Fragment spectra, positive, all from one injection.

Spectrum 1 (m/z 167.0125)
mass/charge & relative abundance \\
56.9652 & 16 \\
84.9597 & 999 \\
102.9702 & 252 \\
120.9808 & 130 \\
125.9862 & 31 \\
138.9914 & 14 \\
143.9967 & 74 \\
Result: Likely inorganic or metal-containing ion. Eluted at 302 s.

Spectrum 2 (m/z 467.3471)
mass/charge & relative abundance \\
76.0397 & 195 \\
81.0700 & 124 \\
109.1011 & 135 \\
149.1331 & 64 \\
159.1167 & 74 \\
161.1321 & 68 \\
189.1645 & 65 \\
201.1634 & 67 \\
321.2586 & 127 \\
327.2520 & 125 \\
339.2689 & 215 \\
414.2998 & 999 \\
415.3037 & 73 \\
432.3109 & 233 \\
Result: Likely Glycoursodeoxycholic acid, CC(CCC(=O)NCC(=O)O)C1CCC2C3C(O)CC4CC(O)CCC4(C)C3CCC12C or a close isomer (C26H43NO5, [M+NH4]+). Class: Steroids and steroid derivatives. Eluted at 305 s.
Fragment ions: m/z 432.3109 C26H42NO4+ (H2O + NH3 lost) | m/z 414.2998 C26H40NO3+ (2 H2O + NH3 lost) | m/z 339.2689 C24H35O+ (C2H12N2O4 lost) | m/z 327.2520 C19H35O4+ (C7H12N2O lost) | m/z 321.2586 C24H33+ (C2H14N2O5 lost) | m/z 201.1634 C15H21+ | m/z 189.1645 C14H21+ | m/z 161.1321 C12H17+ | m/z 159.1167 C12H15+ | m/z 149.1331 C11H17+ | m/z 109.1011 C8H13+ | m/z 81.0700 C6H9+ | m/z 76.0397 C2H6NO2+

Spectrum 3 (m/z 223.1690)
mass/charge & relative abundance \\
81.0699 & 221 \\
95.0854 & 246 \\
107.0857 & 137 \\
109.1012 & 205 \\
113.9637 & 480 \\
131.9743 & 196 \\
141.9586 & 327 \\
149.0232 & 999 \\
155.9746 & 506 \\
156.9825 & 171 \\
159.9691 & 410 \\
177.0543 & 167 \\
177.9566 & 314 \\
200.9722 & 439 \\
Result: Composition C14H23O2+; not identified further. A better scan would help confirm this. Some main peaks are unassigned, so the spectrum may be mixed. Eluted at 306 s.

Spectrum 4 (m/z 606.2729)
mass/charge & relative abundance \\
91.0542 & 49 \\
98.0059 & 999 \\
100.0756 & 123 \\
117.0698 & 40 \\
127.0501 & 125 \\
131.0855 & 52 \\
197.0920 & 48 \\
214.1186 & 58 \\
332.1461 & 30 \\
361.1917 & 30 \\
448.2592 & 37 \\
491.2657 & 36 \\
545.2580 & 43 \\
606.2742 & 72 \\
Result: Fragments with one fitting formula: 131.0855 C10H11+, 127.0501 C5H7N2O2+, 100.0756 C5H10NO+. Eluted at 309 s.

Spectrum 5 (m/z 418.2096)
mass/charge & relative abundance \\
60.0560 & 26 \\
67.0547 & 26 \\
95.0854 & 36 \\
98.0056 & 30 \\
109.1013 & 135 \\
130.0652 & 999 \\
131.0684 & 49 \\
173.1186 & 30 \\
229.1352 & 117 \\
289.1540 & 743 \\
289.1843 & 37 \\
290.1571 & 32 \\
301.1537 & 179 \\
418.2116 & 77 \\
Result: Likely formula C25H27N3O3 ([M+H]+, ion C25H28N3O3+). Eluted at 314 s.
Fragment ions: m/z 418.2116 C25H28N3O3+ precursor | m/z 301.1537 C17H21N2O3+ (C8H7N lost) | m/z 289.1540 C16H21N2O3+ (C9H7N lost) | m/z 130.0652 C9H8N+ | m/z 109.1013 C8H13+

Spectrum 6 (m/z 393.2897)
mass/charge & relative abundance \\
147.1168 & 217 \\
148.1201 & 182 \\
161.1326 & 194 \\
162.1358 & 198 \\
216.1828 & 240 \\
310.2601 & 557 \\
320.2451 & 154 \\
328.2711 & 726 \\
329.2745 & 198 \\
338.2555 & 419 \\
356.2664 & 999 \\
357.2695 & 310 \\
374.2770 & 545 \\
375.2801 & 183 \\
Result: Fragments with one fitting formula: 161.1326 C12H17+, 147.1168 C11H15+. Eluted at 315 s.

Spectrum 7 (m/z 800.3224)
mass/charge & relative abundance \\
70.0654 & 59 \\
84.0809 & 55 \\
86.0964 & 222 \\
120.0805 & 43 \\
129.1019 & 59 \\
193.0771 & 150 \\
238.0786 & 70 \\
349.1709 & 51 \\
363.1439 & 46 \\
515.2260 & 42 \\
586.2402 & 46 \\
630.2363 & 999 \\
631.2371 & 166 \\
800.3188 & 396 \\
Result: Tentative composition C39H51N7NaO6S2+. Eluted at 317 s.
Fragment ions: m/z 800.3188 C39H51N7NaO6S2+ precursor | m/z 193.0771 C8H14N2NaS+ | m/z 129.1019 C6H13N2O+ | m/z 120.0805 C8H10N+ | m/z 86.0964 C5H12N+ | m/z 84.0809 C5H10N+ | m/z 70.0654 C4H8N+
Structure candidates for C39H51N7O6S2 [M+Na]+, most likely first: 0.13 CC(C)c1nc(CN(C)C(=O)NC(CCN(C=O)CCO)C(=O)NC(CCC(Cc2ccccc2)NC(=O)OCc2cncs2)Cc2ccccc2)cs1 | 0.07 CC(C)c1nc(CN(C)C(O)NC(CCN2CCOC2=O)C(=O)NC(CCC(Cc2ccccc2)NC(=O)OCc2cncs2)Cc2ccccc2)cs1 | 0.80 other

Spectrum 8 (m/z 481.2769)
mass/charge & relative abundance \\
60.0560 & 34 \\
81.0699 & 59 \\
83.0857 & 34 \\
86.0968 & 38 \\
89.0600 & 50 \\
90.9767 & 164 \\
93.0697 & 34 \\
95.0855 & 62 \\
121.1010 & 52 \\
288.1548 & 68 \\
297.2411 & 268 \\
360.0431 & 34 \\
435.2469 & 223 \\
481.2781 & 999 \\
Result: Fragments with one fitting formula: 121.1010 C9H13+, 95.0855 C7H11+, 93.0697 C7H9+, 89.0600 C4H9O2+, 86.0968 C5H12N+, 83.0857 C6H11+, 81.0699 C6H9+. Often a marker: 89.0600 (polyethylene glycol unit); isomers are possible. Eluted at 317 s.

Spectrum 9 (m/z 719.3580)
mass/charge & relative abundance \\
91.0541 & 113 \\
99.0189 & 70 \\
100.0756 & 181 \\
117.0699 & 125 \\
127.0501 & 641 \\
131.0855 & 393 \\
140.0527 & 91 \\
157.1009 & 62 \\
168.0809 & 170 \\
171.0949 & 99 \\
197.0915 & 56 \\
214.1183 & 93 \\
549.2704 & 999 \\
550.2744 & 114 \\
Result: Fragments with one fitting formula: 157.1009 C12H13+, 131.0855 C10H11+, 127.0501 C5H7N2O2+, 117.0699 C9H9+, 100.0756 C5H10NO+, 99.0189 C3H3N2O2+, 91.0541 C7H7+. Eluted at 319 s.

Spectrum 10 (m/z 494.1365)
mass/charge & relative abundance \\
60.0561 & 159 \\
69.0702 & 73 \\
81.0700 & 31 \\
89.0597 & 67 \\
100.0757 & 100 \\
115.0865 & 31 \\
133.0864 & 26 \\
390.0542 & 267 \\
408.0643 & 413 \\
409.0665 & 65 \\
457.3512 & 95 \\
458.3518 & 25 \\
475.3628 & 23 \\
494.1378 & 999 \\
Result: Fragments with one fitting formula: 133.0864 C6H13O3+, 115.0865 C5H11N2O+, 100.0757 C5H10NO+, 89.0597 C4H9O2+, 81.0700 C6H9+, 69.0702 C5H9+. Often a marker: 89.0597 (polyethylene glycol unit); isomers are possible. Eluted at 319 s.

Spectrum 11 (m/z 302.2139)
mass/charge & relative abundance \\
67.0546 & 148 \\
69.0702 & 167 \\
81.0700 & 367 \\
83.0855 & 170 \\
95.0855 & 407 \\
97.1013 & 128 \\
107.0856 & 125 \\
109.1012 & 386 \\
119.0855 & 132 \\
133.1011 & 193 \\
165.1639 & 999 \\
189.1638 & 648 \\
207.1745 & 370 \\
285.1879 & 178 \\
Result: Tentative composition C16H32NO2S+. Eluted at 320 s.
Fragment ions: m/z 285.1879 C16H29O2S+ (NH3 lost) | m/z 207.1745 C14H23O+ (C2H9NOS lost) | m/z 189.1638 C14H21+ (C2H11NO2S lost) | m/z 165.1639 C12H21+ (C4H11NO2S lost) | m/z 133.1011 C10H13+ (C6H19NO2S lost) | m/z 119.0855 C9H11+ (C7H21NO2S lost) | m/z 109.1012 C8H13+ (C8H19NO2S lost) | m/z 107.0856 C8H11+ (C8H21NO2S lost) | m/z 97.1013 C7H13+ | m/z 95.0855 C7H11+ | m/z 83.0855 C6H11+ | m/z 81.0700 C6H9+ | m/z 69.0702 C5H9+ | m/z 67.0546 C5H7+

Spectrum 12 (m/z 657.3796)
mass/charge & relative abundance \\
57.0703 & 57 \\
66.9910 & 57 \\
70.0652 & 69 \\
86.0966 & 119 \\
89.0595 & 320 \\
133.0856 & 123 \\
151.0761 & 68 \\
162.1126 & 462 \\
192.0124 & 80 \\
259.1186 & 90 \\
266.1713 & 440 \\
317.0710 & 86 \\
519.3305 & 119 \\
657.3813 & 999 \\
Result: Fragments with one fitting formula: 162.1126 C7H16NO3+, 89.0595 C4H9O2+, 86.0966 C5H12N+, 70.0652 C4H8N+, 57.0703 C4H9+. Often a marker: 89.0595 (polyethylene glycol unit), 86.0966 (leucine or isoleucine immonium), 70.0652 (proline immonium); isomers are possible. Eluted at 321 s.

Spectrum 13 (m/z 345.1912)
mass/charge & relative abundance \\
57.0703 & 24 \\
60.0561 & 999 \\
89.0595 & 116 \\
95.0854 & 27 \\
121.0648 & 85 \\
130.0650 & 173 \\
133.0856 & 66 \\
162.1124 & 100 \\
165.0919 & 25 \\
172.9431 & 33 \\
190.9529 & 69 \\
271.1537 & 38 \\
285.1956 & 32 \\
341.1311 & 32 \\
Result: Fragments with one fitting formula: 162.1124 C7H16NO3+, 130.0650 C9H8N+, 121.0648 C8H9O+, 89.0595 C4H9O2+. Often a marker: 130.0650 (indole methylene); isomers are possible. Formula candidates: C18H25N4O3+ (score 0.22, explains 78%). Eluted at 321 s.

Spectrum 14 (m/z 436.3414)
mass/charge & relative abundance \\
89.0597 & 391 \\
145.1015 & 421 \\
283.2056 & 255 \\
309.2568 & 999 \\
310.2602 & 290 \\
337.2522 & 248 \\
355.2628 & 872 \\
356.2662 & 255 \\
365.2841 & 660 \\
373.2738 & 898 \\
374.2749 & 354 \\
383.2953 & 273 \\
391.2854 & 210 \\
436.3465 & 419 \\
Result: Likely formula C26H42O4 ([M+NH4]+, ion C26H46NO4+). Eluted at 324 s.
Fragment ions: m/z 436.3465 C26H46NO4+ precursor | m/z 391.2854 C24H39O4+ (C2H7N lost) | m/z 383.2953 C26H39O2+ (2 H2O + NH3 lost) | m/z 373.2738 C24H37O3+ (C2H9NO lost) | m/z 365.2841 C26H37O+ (H9NO3 lost) | m/z 355.2628 C24H35O2+ (C2H11NO2 lost) | m/z 337.2522 C24H33O+ (C2H13NO3 lost) | m/z 309.2568 C23H33+ (C3H13NO4 lost) | m/z 145.1015 C11H13+
Structure candidates for C26H42O4 [M+NH4]+, most likely first: 0.13 CCOC(=O)CCC(C)C1CCC2C3CCC4CC(O)CCC4(C)C3CC(=O)C12C (in silico) | 0.06 COC(=O)CCC(C)C1CCC2C3CCC4CC(OC)CCC4(C)C3CC(=O)C12C | 0.81 other

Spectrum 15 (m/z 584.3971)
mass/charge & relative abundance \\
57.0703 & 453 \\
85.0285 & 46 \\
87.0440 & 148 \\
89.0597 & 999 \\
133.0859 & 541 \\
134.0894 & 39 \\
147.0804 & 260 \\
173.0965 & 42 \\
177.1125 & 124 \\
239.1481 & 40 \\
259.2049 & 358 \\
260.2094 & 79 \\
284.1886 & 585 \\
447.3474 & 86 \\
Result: Tentative composition C28H58NO11+. The call may need more than this one scan. Eluted at 324 s.
Fragment ions: m/z 259.2049 C18H27O+ | m/z 177.1125 C8H17O4+ | m/z 173.0965 C12H13O+ | m/z 147.0804 C10H11O+ | m/z 133.0859 C6H13O3+ | m/z 89.0597 C4H9O2+ | m/z 87.0440 C4H7O2+ | m/z 85.0285 C4H5O2+ | m/z 57.0703 C4H9+

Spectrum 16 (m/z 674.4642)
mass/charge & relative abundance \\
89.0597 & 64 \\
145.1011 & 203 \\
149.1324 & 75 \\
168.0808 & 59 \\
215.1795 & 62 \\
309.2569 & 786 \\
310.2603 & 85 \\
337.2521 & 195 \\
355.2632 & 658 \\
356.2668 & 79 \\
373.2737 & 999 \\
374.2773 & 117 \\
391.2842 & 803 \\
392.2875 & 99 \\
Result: Fragments with one fitting formula: 149.1324 C11H17+, 145.1011 C11H13+, 89.0597 C4H9O2+. Eluted at 325 s.

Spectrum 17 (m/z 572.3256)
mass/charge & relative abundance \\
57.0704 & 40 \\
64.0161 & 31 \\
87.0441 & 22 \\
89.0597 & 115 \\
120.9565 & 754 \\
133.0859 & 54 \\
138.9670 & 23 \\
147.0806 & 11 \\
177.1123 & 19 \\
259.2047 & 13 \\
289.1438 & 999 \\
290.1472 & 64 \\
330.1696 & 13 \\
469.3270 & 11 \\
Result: Fragments with one fitting formula: 133.0859 C6H13O3+, 89.0597 C4H9O2+. Eluted at 329 s.

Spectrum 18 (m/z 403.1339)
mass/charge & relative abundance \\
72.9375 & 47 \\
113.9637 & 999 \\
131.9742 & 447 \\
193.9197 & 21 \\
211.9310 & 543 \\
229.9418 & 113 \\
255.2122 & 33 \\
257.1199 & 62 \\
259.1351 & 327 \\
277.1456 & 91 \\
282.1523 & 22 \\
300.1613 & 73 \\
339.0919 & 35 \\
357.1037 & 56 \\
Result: Likely iron adduct ion: FeC16H31N2O4S+. Eluted at 330 s.

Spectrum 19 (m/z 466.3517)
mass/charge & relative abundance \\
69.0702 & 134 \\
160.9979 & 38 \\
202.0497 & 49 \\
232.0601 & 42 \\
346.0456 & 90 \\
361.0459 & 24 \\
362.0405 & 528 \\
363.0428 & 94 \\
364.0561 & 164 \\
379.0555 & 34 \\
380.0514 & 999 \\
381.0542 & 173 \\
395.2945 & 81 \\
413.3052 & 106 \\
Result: Composition C27H48NO5+; not identified further. A better scan would help confirm this. Eluted at 331 s.

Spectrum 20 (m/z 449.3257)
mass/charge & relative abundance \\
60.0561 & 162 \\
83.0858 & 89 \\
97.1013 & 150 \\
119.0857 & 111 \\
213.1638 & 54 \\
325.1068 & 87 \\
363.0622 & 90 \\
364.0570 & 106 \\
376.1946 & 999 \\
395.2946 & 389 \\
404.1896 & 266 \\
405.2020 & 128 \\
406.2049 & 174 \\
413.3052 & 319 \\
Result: Tentative composition C27H45O5+. Some main peaks are unassigned, so the spectrum may be mixed. Eluted at 331 s.

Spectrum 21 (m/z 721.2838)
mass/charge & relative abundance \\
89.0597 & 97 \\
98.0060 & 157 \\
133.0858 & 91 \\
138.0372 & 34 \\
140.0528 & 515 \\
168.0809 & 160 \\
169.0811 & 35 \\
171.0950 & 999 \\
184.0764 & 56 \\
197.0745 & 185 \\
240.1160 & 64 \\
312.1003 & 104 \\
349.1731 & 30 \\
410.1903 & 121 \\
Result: [M+H]+ of C36H44N6O6S2, probably CC(C)c1nc(CN(C)C(=O)NC(CC(=O)O)C(=O)NC(CCC(Cc2ccccc2)NC(=O)OCc2cncs2)Cc2ccccc2)cs1. Class: Carboxylic acids and derivatives. Eluted at 334 s.
Fragment ions: m/z 312.1003 C13H18N3O4S+ from *C(=O)C(CC(=O)O)NC(=O)N(C)Cc1csc(C(C)C)n1 | m/z 240.1160 C11H18N3OS+ | m/z 197.0745 C9H13N2OS+ from *C(=O)N(C)Cc1csc(C(C)C)n1 | m/z 184.0764 C12H10NO+ | m/z 171.0950 C8H15N2S+ from *N(C)Cc1csc(C(C)C)n1 | m/z 140.0528 C7H10NS+ from *Cc1csc(C(C)C)n1 | m/z 98.0060 C4H4NS+ from *Cc1cncs1
Structure candidates for C36H44N6O6S2 [M+H]+, most likely first: 0.73 CC(C)c1nc(CN(C)C(=O)NC(CC(=O)O)C(=O)NC(CCC(Cc2ccccc2)NC(=O)OCc2cncs2)Cc2ccccc2)cs1 | 0.27 other

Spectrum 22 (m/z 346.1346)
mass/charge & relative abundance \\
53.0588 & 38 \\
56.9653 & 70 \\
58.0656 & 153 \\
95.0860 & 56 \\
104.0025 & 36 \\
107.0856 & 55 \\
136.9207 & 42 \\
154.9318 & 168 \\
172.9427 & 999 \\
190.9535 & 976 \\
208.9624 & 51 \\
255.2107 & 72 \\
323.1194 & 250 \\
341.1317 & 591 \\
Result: Fragments with one fitting formula: 107.0856 C8H11+, 95.0860 C7H11+, 58.0656 C3H8N+. Eluted at 337 s.

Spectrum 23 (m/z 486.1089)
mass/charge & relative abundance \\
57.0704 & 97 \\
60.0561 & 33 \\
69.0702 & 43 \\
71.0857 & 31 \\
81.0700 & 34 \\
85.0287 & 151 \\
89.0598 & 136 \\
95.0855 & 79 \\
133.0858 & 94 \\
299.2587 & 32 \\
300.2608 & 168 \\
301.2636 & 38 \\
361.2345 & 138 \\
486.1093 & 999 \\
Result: Composition C23H23ClFNNaO6+; not identified further. Class: Quinolines and derivatives. This ion alone may not settle the call. Eluted at 339 s.
Fragment ions: m/z 486.1093 C23H23ClFNNaO6+ precursor | m/z 95.0855 C7H11+ | m/z 85.0287 C4H5O2+ | m/z 81.0700 C6H9+ | m/z 71.0857 C5H11+ | m/z 69.0702 C5H9+ | m/z 57.0704 C4H9+

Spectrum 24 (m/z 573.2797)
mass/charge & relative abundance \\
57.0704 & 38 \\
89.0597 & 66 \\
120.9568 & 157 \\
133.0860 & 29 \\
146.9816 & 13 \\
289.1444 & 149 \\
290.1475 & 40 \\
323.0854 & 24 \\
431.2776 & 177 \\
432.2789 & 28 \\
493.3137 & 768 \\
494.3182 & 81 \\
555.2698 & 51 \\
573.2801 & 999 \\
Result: Likely formula C26H47O10P ([M+Na]+, ion C26H47NaO10P+). This ion alone may not settle the call. Eluted at 340 s.
Fragment ions: m/z 573.2801 C26H47NaO10P+ precursor | m/z 555.2698 C26H45NaO9P+ (H2O lost) | m/z 493.3137 C26H46NaO7+ (HPO3 lost) | m/z 289.1444 C17H21O4+ | m/z 89.0597 C4H9O2+ | m/z 57.0704 C4H9+

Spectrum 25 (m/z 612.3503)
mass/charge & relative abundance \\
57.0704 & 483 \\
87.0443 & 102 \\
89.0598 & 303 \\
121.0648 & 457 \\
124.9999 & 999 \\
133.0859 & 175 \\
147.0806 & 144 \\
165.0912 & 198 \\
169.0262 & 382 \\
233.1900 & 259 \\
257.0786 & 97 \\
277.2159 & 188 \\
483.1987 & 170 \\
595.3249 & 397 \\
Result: Precursor loses NH3 to 595.3249. Formula candidates: C28H55NO11P+ (score 0.67, explains 97%); C33H51NNaO8+ (score 0.30, explains 97%). Under C28H55NO11P+: main product ions: 595.3249 C28H52O11P+, 483.1987 C20H36O11P+, 277.2159 C18H29O2+, 257.0786 C8H18O7P+, 233.1900 C16H25O+, 169.0262 C4H10O5P+, 165.0912 C10H13O2+, 147.0806 C10H11O+, 133.0859 C6H13O3+, 124.9999 C2H6O4P+, 121.0648 C8H9O+, 89.0598 C4H9O2+, 87.0443 C4H7O2+, 57.0704 C4H9+. Eluted at 342 s.

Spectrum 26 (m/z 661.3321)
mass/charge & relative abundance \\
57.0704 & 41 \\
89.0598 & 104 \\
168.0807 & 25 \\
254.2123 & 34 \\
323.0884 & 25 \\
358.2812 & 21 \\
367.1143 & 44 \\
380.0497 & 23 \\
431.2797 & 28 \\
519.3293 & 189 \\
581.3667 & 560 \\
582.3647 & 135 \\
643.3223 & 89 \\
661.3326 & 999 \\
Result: Precursor loses H2O to 643.3223, HPO3 to 581.3667. Fragments with one fitting formula: 89.0598 C4H9O2+, 57.0704 C4H9+. Often a marker: 89.0598 (polyethylene glycol unit); isomers are possible. Eluted at 346 s.

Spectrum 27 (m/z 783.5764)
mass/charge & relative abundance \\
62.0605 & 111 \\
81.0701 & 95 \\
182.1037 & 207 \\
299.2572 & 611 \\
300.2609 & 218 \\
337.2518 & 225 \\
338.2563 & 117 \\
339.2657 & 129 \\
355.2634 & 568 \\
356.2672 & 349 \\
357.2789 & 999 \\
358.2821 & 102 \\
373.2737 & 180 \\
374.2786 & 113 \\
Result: Tentative composition C48H79O8+. Eluted at 346 s.
Fragment ions: m/z 373.2737 C24H37O3+ | m/z 357.2789 C24H37O2+ | m/z 355.2634 C24H35O2+ | m/z 337.2518 C24H33O+ | m/z 299.2572 C18H35O3+ | m/z 81.0701 C6H9+
Structure candidates for C48H78O8 [M+H]+, most likely first: 0.08 CC(CCC(=O)O)C1CCC2C3C(O)CC4CC(OC(=O)CCC(C)C5CCC6C7C(O)CC8CC(O)CCC8(C)C7CC(O)C56C)CCC4(C)C3CCC12C | 0.03 CC(CCC(=O)OC1CCC2(C)C(C1)CC(O)C1C2CC(O)C2(C)C(C(C)CCC(=O)O)CCC12)C1CCC2C3CCC4CC(O)CCC4(C)C3CC(O)C12C | 0.89 other

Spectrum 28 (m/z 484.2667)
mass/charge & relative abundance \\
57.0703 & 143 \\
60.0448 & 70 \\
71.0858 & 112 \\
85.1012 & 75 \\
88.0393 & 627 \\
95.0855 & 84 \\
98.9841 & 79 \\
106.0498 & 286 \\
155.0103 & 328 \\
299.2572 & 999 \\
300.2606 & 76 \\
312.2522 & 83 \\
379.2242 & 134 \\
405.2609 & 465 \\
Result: A weak lead: LPS 15:0, C21H42NO9P, [M+H]+. Eluted at 347 s.
Fragment ions: m/z 379.2242 C18H36O6P+ (C3H7NO3 lost) | m/z 312.2522 C18H34NO3+ (C3H9O6P lost) | m/z 299.2572 C18H35O3+ (C3H8NO6P lost) | m/z 155.0103 C3H8O5P+ | m/z 106.0498 C3H8NO3+ | m/z 98.9841 H4O4P+ | m/z 95.0855 C7H11+ | m/z 88.0393 C3H6NO2+ | m/z 85.1012 C6H13+ | m/z 71.0858 C5H11+ | m/z 60.0448 C2H6NO+ | m/z 57.0703 C4H9+

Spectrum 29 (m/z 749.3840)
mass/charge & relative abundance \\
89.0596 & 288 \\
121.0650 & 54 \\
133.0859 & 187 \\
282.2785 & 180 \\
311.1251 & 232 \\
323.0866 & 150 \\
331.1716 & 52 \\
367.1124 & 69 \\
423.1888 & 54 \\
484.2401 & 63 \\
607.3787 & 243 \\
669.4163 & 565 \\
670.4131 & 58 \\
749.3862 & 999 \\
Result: Precursor loses HPO3 to 669.4163. Fragments with one fitting formula: 133.0859 C6H13O3+, 121.0650 C8H9O+, 89.0596 C4H9O2+. Often a marker: 133.0859 (polyethylene glycol unit), 89.0596 (polyethylene glycol unit); isomers are possible. Eluted at 349 s.

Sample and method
Species: Homo sapiens
Instrument: Q Exactive
Preparation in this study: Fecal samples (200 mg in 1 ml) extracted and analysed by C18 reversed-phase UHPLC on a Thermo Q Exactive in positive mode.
Material: stool
Method: C18 RP UHPLC positive, Q Exactive
Treatment: stored in buffer
Data set: Neurogerm Core buffer-stored samples.
